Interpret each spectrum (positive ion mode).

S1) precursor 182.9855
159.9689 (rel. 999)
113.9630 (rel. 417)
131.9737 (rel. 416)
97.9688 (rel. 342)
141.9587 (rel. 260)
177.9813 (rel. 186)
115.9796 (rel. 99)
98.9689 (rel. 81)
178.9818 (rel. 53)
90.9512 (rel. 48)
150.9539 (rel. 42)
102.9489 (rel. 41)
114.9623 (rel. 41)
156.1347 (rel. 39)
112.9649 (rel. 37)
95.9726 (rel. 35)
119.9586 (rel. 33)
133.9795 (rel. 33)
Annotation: Likely inorganic or metal-containing ion. Observed at 678 s.

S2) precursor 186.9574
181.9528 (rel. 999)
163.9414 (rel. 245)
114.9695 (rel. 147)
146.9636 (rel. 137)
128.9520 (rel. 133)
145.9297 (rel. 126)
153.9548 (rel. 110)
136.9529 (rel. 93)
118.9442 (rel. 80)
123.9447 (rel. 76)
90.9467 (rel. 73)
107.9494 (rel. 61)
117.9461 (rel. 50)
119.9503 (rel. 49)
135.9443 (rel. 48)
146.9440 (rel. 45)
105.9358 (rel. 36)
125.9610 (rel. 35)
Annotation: Likely inorganic or metal-containing ion. Observed at 673 s.

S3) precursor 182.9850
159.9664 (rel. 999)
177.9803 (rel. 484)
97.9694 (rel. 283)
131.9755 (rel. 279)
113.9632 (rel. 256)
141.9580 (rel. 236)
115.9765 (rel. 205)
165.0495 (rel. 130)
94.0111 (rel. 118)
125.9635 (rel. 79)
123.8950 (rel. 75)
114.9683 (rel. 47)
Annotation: Likely inorganic or metal-containing ion. Observed at 755 s.

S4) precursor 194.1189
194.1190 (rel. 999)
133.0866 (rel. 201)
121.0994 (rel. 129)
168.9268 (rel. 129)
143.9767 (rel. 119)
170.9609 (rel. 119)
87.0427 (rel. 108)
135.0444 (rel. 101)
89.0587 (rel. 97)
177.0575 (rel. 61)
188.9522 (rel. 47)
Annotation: Losses from the precursor: C3H9N to 135.0444. Observed at 687 s.

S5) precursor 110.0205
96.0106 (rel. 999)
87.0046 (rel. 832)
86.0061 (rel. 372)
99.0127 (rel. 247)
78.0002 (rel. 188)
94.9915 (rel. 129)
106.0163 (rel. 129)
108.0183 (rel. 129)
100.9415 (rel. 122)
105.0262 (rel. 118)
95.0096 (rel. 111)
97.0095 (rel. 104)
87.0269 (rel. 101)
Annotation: Probably not a sample metabolite as such: magnesium adduct ion, MgC2H4N3O+. This scan alone may not settle the call. Observed at 668 s.

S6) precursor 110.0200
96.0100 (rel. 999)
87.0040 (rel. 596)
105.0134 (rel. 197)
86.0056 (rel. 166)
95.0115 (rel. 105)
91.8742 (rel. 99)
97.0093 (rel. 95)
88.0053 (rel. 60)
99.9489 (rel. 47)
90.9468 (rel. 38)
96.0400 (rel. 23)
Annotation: Probably not a sample metabolite as such: magnesium adduct ion, MgC2H4N3O+. This scan alone may not settle the call. Observed at 668 s.

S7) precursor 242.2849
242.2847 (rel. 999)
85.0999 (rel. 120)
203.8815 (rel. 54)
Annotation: The ion is C16H36N+. This scan alone may not settle the call. Observed at 713 s.

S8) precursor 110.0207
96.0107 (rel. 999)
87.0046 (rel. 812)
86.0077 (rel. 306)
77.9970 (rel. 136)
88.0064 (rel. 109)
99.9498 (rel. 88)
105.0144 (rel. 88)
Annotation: Probably not a sample metabolite as such: magnesium adduct ion, MgC2H4N3O+. This scan alone may not settle the call. Observed at 666 s.

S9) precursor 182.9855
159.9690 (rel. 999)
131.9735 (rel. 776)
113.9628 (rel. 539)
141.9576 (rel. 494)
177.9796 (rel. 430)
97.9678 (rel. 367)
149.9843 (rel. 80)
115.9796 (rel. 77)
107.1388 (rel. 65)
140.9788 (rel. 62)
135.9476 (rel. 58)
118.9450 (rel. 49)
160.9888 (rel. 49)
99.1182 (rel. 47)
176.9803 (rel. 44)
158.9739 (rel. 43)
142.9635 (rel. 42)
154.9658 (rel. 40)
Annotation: Likely inorganic or metal-containing ion. Observed at 676 s.

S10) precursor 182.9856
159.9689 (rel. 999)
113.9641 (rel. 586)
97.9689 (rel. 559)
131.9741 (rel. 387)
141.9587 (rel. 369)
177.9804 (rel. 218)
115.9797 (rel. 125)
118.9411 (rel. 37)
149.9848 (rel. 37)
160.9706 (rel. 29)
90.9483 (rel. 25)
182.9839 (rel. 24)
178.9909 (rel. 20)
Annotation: Likely inorganic or metal-containing ion. Observed at 661 s.

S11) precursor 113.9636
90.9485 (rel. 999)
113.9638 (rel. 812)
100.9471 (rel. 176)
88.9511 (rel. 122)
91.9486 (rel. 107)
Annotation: Probably not a sample metabolite as such: iron adduct ion, FeC2H4NO+. This scan alone may not settle the call. Observed at 751 s.

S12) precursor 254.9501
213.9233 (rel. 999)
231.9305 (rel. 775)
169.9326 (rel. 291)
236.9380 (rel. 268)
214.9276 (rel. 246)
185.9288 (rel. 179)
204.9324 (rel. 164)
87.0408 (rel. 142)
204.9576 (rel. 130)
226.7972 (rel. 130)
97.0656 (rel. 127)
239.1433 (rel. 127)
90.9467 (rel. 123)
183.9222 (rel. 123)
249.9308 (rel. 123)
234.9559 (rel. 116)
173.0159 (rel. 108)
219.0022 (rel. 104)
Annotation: Ion formula probably C7H6Cl3N2O2+. This scan alone may not settle the call. Much of the strong signal is not assigned to this ion. Observed at 662 s.

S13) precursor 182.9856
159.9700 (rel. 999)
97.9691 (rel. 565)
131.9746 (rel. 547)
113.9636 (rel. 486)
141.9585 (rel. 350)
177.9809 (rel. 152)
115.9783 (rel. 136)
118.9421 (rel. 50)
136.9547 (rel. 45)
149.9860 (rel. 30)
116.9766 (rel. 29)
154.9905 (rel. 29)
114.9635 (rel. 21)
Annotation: Likely inorganic or metal-containing ion. Observed at 660 s.

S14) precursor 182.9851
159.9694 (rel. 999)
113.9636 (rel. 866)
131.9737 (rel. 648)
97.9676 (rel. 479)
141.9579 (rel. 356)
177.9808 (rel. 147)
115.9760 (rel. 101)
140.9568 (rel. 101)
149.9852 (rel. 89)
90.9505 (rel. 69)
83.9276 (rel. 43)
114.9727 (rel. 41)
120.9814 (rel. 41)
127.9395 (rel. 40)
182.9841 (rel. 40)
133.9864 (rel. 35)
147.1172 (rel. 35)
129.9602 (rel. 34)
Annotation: Likely inorganic or metal-containing ion. Observed at 677 s.

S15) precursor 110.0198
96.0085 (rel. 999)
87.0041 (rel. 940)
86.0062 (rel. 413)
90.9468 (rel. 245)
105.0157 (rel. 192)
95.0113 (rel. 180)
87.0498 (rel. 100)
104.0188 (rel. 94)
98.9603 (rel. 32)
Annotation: Probably not a sample metabolite as such: magnesium adduct ion, MgC2H4N3O+. This scan alone may not settle the call. Observed at 664 s.

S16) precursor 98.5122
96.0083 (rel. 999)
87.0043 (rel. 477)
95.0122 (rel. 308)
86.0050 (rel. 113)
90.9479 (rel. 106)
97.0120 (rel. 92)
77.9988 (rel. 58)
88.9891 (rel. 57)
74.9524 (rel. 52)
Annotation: Not annotated. Observed at 763 s.

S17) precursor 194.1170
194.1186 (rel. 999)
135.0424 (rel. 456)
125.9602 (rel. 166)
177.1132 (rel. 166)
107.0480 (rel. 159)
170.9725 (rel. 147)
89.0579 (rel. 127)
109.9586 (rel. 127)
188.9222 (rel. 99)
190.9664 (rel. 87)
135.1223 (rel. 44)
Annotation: The ion is C11H16NO2+. This scan alone may not settle the call. Observed at 665 s.

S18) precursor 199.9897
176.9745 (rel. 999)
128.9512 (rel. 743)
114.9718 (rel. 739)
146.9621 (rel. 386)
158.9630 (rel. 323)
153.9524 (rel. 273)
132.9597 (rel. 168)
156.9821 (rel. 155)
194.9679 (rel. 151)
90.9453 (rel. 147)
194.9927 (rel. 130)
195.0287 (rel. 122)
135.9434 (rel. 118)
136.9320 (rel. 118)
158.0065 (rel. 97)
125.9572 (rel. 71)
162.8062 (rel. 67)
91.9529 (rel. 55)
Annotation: Likely inorganic or metal-containing ion. Observed at 761 s.

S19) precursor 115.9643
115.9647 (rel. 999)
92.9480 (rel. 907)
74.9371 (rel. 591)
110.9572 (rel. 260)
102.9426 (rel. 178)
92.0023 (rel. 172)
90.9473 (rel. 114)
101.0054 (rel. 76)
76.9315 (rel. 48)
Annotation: Likely inorganic or metal-containing ion. Observed at 766 s.

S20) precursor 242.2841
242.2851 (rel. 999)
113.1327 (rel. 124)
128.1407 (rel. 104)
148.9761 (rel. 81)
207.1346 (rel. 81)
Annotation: The ion is C16H36N+. Observed at 691 s.

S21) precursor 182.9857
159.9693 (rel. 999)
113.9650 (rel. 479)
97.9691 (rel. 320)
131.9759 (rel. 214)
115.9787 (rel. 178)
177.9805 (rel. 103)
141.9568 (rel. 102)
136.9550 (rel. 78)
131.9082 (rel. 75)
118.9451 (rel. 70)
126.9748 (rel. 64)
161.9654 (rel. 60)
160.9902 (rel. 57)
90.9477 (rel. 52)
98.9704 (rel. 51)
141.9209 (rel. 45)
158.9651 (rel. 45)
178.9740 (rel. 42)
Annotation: Likely inorganic or metal-containing ion. Observed at 679 s.

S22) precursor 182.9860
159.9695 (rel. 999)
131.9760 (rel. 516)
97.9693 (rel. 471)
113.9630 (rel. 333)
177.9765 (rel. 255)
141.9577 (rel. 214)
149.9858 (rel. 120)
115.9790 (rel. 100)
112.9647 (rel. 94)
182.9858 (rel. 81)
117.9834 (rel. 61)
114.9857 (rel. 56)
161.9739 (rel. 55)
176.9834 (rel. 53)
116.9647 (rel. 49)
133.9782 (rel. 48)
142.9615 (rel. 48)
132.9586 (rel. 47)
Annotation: Likely inorganic or metal-containing ion. Observed at 762 s.

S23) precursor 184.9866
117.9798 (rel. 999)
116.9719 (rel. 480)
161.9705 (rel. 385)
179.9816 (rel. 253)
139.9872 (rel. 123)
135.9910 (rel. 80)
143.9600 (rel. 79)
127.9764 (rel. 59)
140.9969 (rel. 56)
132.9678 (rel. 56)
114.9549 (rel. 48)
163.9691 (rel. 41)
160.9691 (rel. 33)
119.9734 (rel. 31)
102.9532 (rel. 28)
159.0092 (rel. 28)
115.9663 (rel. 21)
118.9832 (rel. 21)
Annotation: Likely inorganic or metal-containing ion. Observed at 765 s.

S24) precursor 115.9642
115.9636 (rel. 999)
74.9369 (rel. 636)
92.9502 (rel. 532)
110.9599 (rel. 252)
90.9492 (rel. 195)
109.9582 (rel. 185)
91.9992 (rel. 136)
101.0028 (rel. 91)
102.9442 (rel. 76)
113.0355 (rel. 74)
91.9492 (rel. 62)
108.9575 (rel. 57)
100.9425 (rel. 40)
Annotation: Probably not a sample metabolite as such: nickel adduct ion, NiC2H4NO+. Observed at 764 s.

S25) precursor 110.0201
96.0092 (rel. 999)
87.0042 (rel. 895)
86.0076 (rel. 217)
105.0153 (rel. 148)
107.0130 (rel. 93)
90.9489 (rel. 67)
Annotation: Probably not a sample metabolite as such: magnesium adduct ion, MgC2H4N3O+. This scan alone may not settle the call. Observed at 665 s.

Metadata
MS platform: maXis
Run type: blank
Method: RP C18 LC-MS/MS positive, maXis qTOF
Project: AMG 500 antibiotics 09222016
MassIVE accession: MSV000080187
